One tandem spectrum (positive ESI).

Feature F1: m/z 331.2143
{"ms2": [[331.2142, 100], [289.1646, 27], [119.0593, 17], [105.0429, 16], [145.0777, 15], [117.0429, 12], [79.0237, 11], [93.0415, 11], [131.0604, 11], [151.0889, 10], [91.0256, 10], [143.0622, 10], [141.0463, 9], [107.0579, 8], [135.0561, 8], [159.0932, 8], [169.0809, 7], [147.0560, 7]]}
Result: Neutral losses: C3H6 to 289.1646. No confident formula. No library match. Retention 6.3 min.

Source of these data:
Source given for the study: Rivulariaceae
Instrument: maXis
Study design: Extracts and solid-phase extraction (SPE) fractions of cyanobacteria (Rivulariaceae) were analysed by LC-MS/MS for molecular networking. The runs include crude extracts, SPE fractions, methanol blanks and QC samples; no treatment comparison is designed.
This injection: method: C18 reversed phase LC-MS/MS, maXis Q-TOF, ESI
Study: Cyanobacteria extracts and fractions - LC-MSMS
Keywords: Rivulariaceae, Cyanobacteria
MassIVE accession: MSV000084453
